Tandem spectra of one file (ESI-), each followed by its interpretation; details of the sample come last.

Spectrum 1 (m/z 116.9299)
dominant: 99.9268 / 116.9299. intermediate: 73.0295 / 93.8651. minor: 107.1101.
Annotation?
Reads as inorganic or metal-containing ion. Elutes at 1585 s. CE 53.

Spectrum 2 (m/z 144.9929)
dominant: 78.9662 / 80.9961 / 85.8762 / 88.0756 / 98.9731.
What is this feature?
Reads as inorganic or metal-containing ion. Elutes at 1598 s. CE 53.

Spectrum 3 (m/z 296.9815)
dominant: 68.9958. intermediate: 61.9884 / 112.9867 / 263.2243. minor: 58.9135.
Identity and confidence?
Ion formula probably C5H4F6NaO6-. Another ion of the same compound would help confirm this. Elutes at 1444 s. CE 53.

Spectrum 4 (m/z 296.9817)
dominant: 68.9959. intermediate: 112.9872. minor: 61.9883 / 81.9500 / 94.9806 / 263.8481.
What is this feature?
Ion formula probably C5H4F6NaO6-. Another ion of the same compound would help confirm this. Elutes at 1418 s. CE 53.

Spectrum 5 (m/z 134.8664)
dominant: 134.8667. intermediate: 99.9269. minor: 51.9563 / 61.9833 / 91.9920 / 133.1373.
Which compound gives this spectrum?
Reads as inorganic or metal-containing ion. Elutes at 1862 s. CE 53.

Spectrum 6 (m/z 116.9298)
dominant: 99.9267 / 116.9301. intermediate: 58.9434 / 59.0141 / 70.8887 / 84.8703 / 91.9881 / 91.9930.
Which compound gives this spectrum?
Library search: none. No confident formula. Losses from the precursor: C2H6O to 70.8887. Elutes at 1534 s. CE 53.

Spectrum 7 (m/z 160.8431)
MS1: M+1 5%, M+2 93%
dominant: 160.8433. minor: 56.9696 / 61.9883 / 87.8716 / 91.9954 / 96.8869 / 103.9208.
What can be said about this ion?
Reads as inorganic or metal-containing ion. Elutes at 1617 s. CE 53.

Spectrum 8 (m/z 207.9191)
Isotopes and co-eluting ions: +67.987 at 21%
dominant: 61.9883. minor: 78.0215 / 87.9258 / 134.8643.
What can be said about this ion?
Reads as inorganic or metal-containing ion. Elutes at 1684 s. CE 53.

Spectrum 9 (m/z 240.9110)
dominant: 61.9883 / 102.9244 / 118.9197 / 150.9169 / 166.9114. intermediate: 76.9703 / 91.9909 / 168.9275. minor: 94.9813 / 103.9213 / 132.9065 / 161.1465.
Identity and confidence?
Reads as inorganic or metal-containing ion. The spectrum may be mixed. Elutes at 1685 s. CE 53.

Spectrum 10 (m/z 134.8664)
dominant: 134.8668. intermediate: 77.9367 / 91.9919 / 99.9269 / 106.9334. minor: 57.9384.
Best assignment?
Reads as inorganic or metal-containing ion. Elutes at 1804 s. CE 53.

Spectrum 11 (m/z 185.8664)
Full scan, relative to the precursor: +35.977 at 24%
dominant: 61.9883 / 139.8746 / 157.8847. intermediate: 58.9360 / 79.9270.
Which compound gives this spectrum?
Reads as inorganic or metal-containing ion. Elutes at 1797 s. CE 53.

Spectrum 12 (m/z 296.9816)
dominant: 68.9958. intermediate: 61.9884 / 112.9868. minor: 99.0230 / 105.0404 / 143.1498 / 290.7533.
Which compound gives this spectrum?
Ion formula probably C5H4F6NaO6-. Another ion of the same compound would help confirm this. Elutes at 1655 s. CE 53.
Assigned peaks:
  112.9868 C2H2NaO4-

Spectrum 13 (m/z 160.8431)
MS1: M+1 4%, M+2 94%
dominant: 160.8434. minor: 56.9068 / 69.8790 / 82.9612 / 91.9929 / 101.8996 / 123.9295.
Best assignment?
Reads as inorganic or metal-containing ion. Elutes at 1874 s. CE 53.

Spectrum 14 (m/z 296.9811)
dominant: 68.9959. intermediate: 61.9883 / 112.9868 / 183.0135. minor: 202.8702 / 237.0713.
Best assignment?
Ion formula probably C5H4F6NaO6-. Another ion of the same compound would help confirm this. Elutes at 1736 s. CE 53.

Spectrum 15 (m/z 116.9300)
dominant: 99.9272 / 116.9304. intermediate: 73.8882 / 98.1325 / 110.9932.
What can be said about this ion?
Reads as inorganic or metal-containing ion. Elutes at 1457 s. CE 53.

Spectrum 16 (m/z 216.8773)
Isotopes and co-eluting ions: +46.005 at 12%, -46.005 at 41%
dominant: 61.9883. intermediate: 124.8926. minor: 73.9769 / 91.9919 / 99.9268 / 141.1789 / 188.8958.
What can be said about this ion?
Reads as inorganic or metal-containing ion. Elutes at 1811 s. CE 53.

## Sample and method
Instrument: Thermo Q Exactive Orbitrap
Run type: blank
Project: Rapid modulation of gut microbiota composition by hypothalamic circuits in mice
